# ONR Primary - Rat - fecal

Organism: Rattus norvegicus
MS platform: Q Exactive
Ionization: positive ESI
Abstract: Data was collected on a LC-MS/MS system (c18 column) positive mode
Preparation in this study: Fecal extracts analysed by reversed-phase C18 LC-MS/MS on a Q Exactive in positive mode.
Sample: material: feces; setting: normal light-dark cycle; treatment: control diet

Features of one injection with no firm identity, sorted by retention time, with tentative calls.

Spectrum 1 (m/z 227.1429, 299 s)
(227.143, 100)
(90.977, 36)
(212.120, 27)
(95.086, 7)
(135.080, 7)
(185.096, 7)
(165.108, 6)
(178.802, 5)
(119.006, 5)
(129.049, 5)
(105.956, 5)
The ion is C16H19O+. A better scan would help confirm this.

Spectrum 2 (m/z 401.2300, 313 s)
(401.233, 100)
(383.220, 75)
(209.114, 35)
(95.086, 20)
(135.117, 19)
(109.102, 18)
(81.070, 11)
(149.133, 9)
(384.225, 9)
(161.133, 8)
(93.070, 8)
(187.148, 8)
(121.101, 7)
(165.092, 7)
Neutral losses: H2O to 383.220. Formula candidates: C22H34NaO5+ 0.76; C22H32F3O3+ 0.15. The first would be C22H34O5 as [M+Na]+. Under C22H34NaO5+: assigned ions: 383.220 C22H32NaO4+, 209.114 C10H18NaO3+, 187.148 C14H19+, 165.092 C10H13O2+, 161.133 C12H17+, 149.133 C11H17+, 135.117 C10H15+, 121.101 C9H13+, 109.102 C8H13+, 95.086 C7H11+, 93.070 C7H9+, 81.070 C6H9+.

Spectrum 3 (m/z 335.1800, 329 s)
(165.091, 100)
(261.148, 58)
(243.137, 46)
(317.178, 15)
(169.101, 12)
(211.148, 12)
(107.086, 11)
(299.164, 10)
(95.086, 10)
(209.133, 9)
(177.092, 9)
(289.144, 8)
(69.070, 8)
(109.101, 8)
Fragments with one fitting formula: 169.101 C13H13+, 109.101 C8H13+, 107.086 C8H11+, 95.086 C7H11+, 69.070 C5H9+.

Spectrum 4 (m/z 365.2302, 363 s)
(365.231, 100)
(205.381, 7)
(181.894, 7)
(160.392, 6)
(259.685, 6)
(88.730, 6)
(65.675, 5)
The ion is C19H34NaO5+. Another ion of the same compound would help confirm this.

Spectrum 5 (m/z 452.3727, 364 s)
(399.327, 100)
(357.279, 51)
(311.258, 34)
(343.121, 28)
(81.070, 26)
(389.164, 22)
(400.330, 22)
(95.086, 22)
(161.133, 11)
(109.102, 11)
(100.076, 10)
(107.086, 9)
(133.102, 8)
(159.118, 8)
Likely formula C27H46O4 ([M+NH4]+, ion C27H50NO4+). Estimated probability 0.79.
Peaks:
81.070 = C6H9+
95.086 = C7H11+
107.086 = C8H11+
109.102 = C8H13+
133.102 = C10H13+
159.118 = C12H15+
161.133 = C12H17+
311.258 = C19H35O3+
357.279 = C24H37O2+ (loss of C3H13NO2)
399.327 = C27H43O2+ (loss of 2 H2O + NH3)
Possible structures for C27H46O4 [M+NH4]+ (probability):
3beta,7beta-Dihydroxy-5beta-cholestan-26-oic acid, CC(CCCC(C)C1CCC2C3C(O)CC4CC(O)CCC4(C)C3CCC12C)C(=O)O: 0.19
CC(CCC(O)C(C)(C)O)C1CCC2C3CC=C4CC(O)CC(O)C4(C)C3CCC12C: 0.06
other: 0.75

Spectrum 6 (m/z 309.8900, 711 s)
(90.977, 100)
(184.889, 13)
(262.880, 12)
Reads as inorganic or metal-containing ion. Estimated probability 0.80.
